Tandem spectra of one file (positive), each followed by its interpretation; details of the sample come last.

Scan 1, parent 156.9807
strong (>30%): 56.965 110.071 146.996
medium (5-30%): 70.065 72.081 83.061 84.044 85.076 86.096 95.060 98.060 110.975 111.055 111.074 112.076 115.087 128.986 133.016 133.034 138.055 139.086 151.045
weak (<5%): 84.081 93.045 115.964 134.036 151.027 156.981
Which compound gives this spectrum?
Neutral losses: CO to 128.986. Elutes at 26 s.

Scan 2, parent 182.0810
strong (>30%): 123.044 [C7H7O2+] 131.019 136.076 [C8H10NO+ tyrosine immonium] 154.035 165.055 [C9H9O3+]
medium (5-30%): 87.044 [C4H7O2+] 91.054 [C7H7+ benzyl/tropylium] 95.060 96.044 [C5H6NO+] 100.024 119.049 [C8H7O+] 147.044 [C9H7O2+] 149.029 155.036 172.045 177.024 182.080 [precursor]
weak (<5%): 95.049 [C6H7O+ (piece *c1ccc(O)cc1)] 112.087 113.008 118.035 132.020 133.034 136.024 137.079 139.029 156.050 164.070
What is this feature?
[M+H]+ of C9H11NO3, probably Tyrosine, NC(Cc1ccc(O)cc1)C(=O)O. Estimated probability 0.81. Elutes at 26 s.
Ranked candidates for C9H11NO3 [M+H]+: Tyrosine, NC(Cc1ccc(O)cc1)C(=O)O, p=81%; something else, p=19%

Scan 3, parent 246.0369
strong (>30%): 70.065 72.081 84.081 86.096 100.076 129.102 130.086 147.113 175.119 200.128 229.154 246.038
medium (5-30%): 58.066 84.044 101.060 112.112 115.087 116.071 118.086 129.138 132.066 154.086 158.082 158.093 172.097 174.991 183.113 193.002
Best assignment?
The ion is C10H9NNaO5+. This ion alone may not settle the call. Some main peaks are unassigned, so the spectrum may be mixed. Elutes at 27 s.

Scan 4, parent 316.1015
strong (>30%): 70.065 [C4H8N+] 72.081 [C4H10N+] 84.081 [C5H10N+] 86.096 [C5H12N+] 121.028 [C7H5O2+] 129.102 130.086 [C6H12NO2+] 147.113 151.039 [C8H7O3+] 174.991 178.050 [C9H8NO3+] 179.034 [C9H7O4+] 193.002 196.060 [C9H10NO4+] 316.101 [precursor]
medium (5-30%): 60.045 [C2H6NO+] 84.044 [C4H6NO+] 85.028 [C4H5O2+] 96.044 [C5H6NO+] 116.071 [C5H10NO2+] 122.060 [C7H8NO+] 138.055 [C7H8NO2+] 143.118 150.055 [C8H8NO2+] 167.033 [C8H7O4+] 182.045 [C8H8NO4+] 197.044 [C9H9O5+] 226.069
Annotation?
Tentative composition C13H18NO8+. Estimated probability 0.76. Elutes at 27 s.
Ranked candidates for C13H19NO9 [M+H-H2O]+: 5-N-Acetyl-9-O-acetyl-2-deoxy-2,3-didehydro-neuraminic acid, CC(=O)NC1C(O)C=C(C(=O)O)OC1C(O)C(O)COC(C)=O, p=12%; something else, p=88%

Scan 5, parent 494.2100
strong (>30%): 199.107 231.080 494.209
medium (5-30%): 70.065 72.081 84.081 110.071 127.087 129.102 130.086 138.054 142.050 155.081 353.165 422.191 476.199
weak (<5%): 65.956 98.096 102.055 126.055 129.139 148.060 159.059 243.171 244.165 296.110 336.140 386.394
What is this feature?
Neutral losses: H2O to 476.199. Formula candidates: C27H32N3O4S+ (100% of fragment height). If right, neutral C27H31N3O4S, [M+H]+. Assuming C27H32N3O4S+: fragment formulas: 476.199 C27H30N3O3S+, 422.191 C24H28N3O2S+, 353.165 C24H21N2O+, 296.110 C18H18NOS+, 244.165 C11H22N3O3+, 243.171 C12H23N2O3+, 199.107 C9H15N2O3+, 159.059 C6H11N2OS+, 155.081 C7H11N2O2+, 148.060 C5H10NO4+, 142.050 C6H8NO3+, 138.054 C7H8NO2+, 130.086 C6H12NO2+, 129.139 C7H17N2+, 129.102 C6H13N2O+, 127.087 C6H11N2O+, 126.055 C6H8NO2+, 110.071 C5H8N3+, 102.055 C4H8NO2+, 98.096 C6H12N+, 84.081 C5H10N+, 72.081 C4H10N+, 70.065 C4H8N+. Elutes at 27 s.

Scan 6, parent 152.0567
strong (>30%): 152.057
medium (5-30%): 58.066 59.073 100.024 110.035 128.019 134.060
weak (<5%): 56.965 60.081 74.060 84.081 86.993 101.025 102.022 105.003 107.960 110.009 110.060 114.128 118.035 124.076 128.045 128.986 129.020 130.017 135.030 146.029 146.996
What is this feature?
The ion is C5H6N5O+. Elutes at 27 s.

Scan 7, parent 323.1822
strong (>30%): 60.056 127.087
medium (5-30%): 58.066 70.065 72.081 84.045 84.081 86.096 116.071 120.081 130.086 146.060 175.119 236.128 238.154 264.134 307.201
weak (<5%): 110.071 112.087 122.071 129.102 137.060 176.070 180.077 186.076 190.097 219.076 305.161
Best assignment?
Fragments with one fitting formula: 130.086 C6H12NO2+, 127.087 C6H11N2O+, 120.081 C8H10N+, 116.071 C5H10NO2+, 86.096 C5H12N+, 84.081 C5H10N+, 84.045 C4H6NO+, 72.081 C4H10N+, 70.065 C4H8N+, 58.066 C3H8N+. Possible markers: 84.081 (lysine or pipecolate immonium), 70.065 (proline immonium). Formula candidates: C14H23N6O3+ (96% of fragment height). Elutes at 28 s.

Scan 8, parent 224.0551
strong (>30%): 162.055 [C9H8NO2+]
medium (5-30%): 60.081 70.065 72.081 84.081 86.096 101.060 120.081 123.044 [C7H7O2+] 123.091 132.081 165.055 [C9H9O3+] 178.072 178.086 200.040 204.040 206.117
weak (<5%): 82.065 84.044 110.071 112.112 121.065 [C8H9O+] 123.055 134.060 [C8H8NO+] 147.044 154.035 163.058 205.097
Best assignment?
Tentative composition C10H10NO5+. Estimated probability 0.50. Elutes at 29 s.

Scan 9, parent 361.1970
strong (>30%): 70.065 [C4H8N+] 84.081 [C5H10N+] 86.096 [C5H12N+] 129.102 [C6H13N2O+] 136.062 [C5H6N5+] 175.119 [C6H15N4O2+] 361.197 [precursor]
medium (5-30%): 60.056 72.081 [C4H10N+] 74.060 [C3H8NO+] 84.045 [C4H6NO+] 97.028 [C5H5O2+] 101.071 [C4H9N2O+] 110.071 [C5H8N3+] 112.087 [C5H10N3+] 116.071 [C5H10NO2+] 120.066 [C4H10NO3+] 130.050 [C5H8NO3+] 130.086 [C6H12NO2+] 147.076 [C5H11N2O3+] 147.113 [C6H15N2O2+] 158.092 [C6H12N3O2+] 159.092 [C10H11N2+] 187.144 [C9H19N2O2+] 201.123 [C9H17N2O3+] 215.139 [C10H19N2O3+] 299.151 [C16H19N4O2+] 344.172 [C17H22N5O3+]
Identity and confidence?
Ion C17H25N6O3+, likely [M+H]+ of C17H24N6O3; structure open. This scan alone may not settle the call. Estimated probability 0.82. Elutes at 29 s.
Ranked candidates for C17H24N6O3 [M+H]+: tryptophylarginine, NC(N)=NCCCC(NC(=O)C(N)Cc1c[nH]c2ccccc12)C(=O)O, p=32%; N=C(N)NCCCC(N)C(=O)NC(Cc1c[nH]c2ccccc12)C(=O)O, p=3%; something else, p=65%

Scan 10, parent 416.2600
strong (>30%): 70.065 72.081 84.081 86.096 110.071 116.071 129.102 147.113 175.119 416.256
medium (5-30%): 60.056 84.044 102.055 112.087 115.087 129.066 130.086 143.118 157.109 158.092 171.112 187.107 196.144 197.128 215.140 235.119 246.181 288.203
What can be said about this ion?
Fragments with one fitting formula: 158.092 C6H12N3O2+, 147.113 C6H15N2O2+, 143.118 C7H15N2O+, 129.102 C6H13N2O+, 129.066 C5H9N2O2+, 116.071 C5H10NO2+, 115.087 C5H11N2O+, 112.087 C5H10N3+, 110.071 C5H8N3+, 102.055 C4H8NO2+, 86.096 C5H12N+, 84.081 C5H10N+, 84.044 C4H6NO+, 72.081 C4H10N+, 70.065 C4H8N+. Possible markers: 110.071 (histidine immonium), 86.096 (leucine or isoleucine immonium), 84.081 (lysine or pipecolate immonium). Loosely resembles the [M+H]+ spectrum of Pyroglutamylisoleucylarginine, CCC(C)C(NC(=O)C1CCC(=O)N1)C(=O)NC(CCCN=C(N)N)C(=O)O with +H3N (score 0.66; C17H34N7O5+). Elutes at 29 s.

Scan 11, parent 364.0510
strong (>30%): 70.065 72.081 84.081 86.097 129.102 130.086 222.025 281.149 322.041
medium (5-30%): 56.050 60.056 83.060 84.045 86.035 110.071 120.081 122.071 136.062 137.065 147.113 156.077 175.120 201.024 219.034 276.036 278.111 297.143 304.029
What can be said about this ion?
Neutral losses: C2H2O to 322.041. Formula candidates: C9H16N3NaO9P+ (80% of fragment height). If right, neutral C9H16N3O9P, [M+Na]+. Assuming C9H16N3NaO9P+: fragments: 322.041 C7H14N3NaO8P+, 156.077 C6H10N3O2+, 147.113 C6H15N2O2+, 130.086 C6H12NO2+, 129.102 C6H13N2O+, 122.071 C6H8N3+, 120.081 C8H10N+, 110.071 C5H8N3+, 86.097 C5H12N+, 84.081 C5H10N+, 84.045 C4H6NO+, 83.060 C4H7N2+, 72.081 C4H10N+, 70.065 C4H8N+, 56.050 C3H6N+. Elutes at 30 s.

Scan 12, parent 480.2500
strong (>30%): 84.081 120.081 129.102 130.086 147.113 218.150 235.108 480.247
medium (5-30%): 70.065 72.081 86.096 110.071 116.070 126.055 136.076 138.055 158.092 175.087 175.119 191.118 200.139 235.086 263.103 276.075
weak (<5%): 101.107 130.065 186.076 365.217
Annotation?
Fragments with one fitting formula: 158.092 C6H12N3O2+, 147.113 C6H15N2O2+, 138.055 C7H8NO2+, 136.076 C8H10NO+, 130.086 C6H12NO2+, 129.102 C6H13N2O+, 126.055 C6H8NO2+, 120.081 C8H10N+, 116.070 C5H10NO2+, 110.071 C5H8N3+, 86.096 C5H12N+, 84.081 C5H10N+, 72.081 C4H10N+, 70.065 C4H8N+. Possible markers: 120.081 (phenylalanine immonium), 84.081 (lysine or pipecolate immonium), 70.065 (proline immonium). Elutes at 30 s.

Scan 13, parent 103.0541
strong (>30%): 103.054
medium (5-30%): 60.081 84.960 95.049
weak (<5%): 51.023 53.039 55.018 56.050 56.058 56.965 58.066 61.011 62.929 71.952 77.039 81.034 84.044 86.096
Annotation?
The ion is C8H7+. Elutes at 30 s.

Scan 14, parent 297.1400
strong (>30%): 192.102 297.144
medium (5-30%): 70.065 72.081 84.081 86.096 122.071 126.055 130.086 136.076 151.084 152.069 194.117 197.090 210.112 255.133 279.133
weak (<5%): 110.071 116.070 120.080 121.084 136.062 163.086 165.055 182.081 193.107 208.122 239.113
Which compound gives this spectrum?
Fragments with one fitting formula: 126.055 C6H8NO2+, 120.080 C8H10N+, 110.071 C5H8N3+, 86.096 C5H12N+, 84.081 C5H10N+, 72.081 C4H10N+, 70.065 C4H8N+. Possible markers: 84.081 (lysine or pipecolate immonium). Elutes at 30 s.

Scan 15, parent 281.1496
strong (>30%): 84.081 [C5H10N+] 281.149 [precursor]
medium (5-30%): 60.081 [C3H10N+] 70.065 [C4H8N+] 72.081 [C4H10N+] 86.096 [C5H12N+] 120.081 [C8H10N+] 121.065 [C8H9O+] 122.071 123.079 130.086 [C6H12NO2+] 134.060 [C8H8NO+] 136.076 [C8H10NO+] 150.078 [C8H10N2O+•] 151.123 [C9H15N2+] 176.071 [C10H10NO2+] 235.109 [C12H15N2O3+] 235.144 [C13H19N2O2+] 235.179
weak (<5%): 55.055 [C4H7+] 56.050 [C3H6N+] 85.084 100.075 [C5H10NO+] 110.060 [C6H8NO+] 114.055 [C5H8NO2+] 122.060 [C7H8NO+] 143.118 [C7H15N2O+] 166.086 [C9H12NO2+]
Annotation?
Ion C14H21N2O4+, likely [M+H]+ of C14H20N2O4; structure open. Likely class: Carboxylic acids and derivatives. This scan alone may not settle the call. Estimated probability 0.76. Elutes at 31 s.
Ranked candidates for C14H20N2O4 [M+H]+: 2-(5-aminopentanoylamino)-3-(4-hydroxyphenyl)propanoic acid, NCCCCC(=O)NC(Cc1ccc(O)cc1)C(=O)O, p=9%; CCCNCC(=O)NC(Cc1ccc(O)cc1)C(=O)O, p=5%; something else, p=86%

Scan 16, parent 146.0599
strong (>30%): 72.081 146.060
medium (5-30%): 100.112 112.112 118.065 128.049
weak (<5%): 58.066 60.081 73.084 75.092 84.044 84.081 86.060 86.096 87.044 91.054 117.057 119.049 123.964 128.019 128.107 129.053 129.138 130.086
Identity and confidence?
Tentative composition C9H8NO+. Elutes at 31 s.

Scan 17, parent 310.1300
strong (>30%): 70.065 [C4H8N+] 84.081 [C5H10N+] 116.071 [C5H10NO2+] 120.081 [C8H10N+] 122.071 132.081 [C9H10N+] 166.086 [C9H12NO2+] 213.123 264.123 [C14H18NO4+] 292.117 [C15H18NO5+]
medium (5-30%): 60.045 [C2H6NO+] 72.081 [C4H10N+] 84.044 [C4H6NO+] 86.096 [C5H12N+] 91.054 [C7H7+] 97.028 [C5H5O2+] 98.060 [C5H8NO+] 102.091 [C5H12NO+] 126.055 [C6H8NO2+] 127.039 [C6H7O3+] 130.086 [C6H12NO2+] 136.076 [C8H10NO+] 165.055 [C9H9O3+] 178.086 [C10H12NO2+] 195.113 244.097 [C14H14NO3+] 246.112 [C14H16NO3+] 310.128 [precursor]
Annotation?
Tentative composition C15H20NO6+. Estimated probability 0.80. Elutes at 31 s.

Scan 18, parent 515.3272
strong (>30%): 70.065 [C4H8N+] 86.096 [C5H12N+] 175.119 [C6H15N4O2+] 515.328 [precursor]
medium (5-30%): 60.056 72.081 [C4H10N+] 84.081 [C5H10N+] 101.071 [C4H9N2O+] 110.071 [C5H8N3+] 112.087 [C5H10N3+] 115.086 [C5H11N2O+] 116.071 [C5H10NO2+] 129.102 [C6H13N2O+] 130.086 [C6H12NO2+] 131.118 [C6H15N2O+] 142.097 [C6H12N3O+] 147.113 [C6H15N2O2+] 158.092 [C6H12N3O2+] 173.129 [C8H17N2O2+] 201.123 [C9H17N2O3+] 226.154 242.150 [C11H20N3O3+] 244.166 [C11H22N3O3+] 257.160 [C11H21N4O3+]
weak (<5%): 84.045 [C4H6NO+] 183.113 [C9H15N2O2+] 213.123 [C10H17N2O3+] 315.201
What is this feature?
Tentative composition C22H43N8O6+. Estimated probability 0.52. Elutes at 31 s.

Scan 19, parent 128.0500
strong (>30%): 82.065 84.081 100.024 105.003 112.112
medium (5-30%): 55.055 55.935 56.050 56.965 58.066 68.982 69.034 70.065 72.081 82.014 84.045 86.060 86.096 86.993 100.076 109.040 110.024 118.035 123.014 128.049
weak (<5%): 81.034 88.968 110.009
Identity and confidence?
No annotation. Elutes at 32 s.

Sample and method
Organism: Homo sapiens
Mass spectrometer: Q Exactive
Preparation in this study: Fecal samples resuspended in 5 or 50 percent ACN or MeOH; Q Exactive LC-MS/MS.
Sample: extract: 50% acetonitrile; material: feces
Dataset: Fecal characterization test dataset
Tags: feces
MassIVE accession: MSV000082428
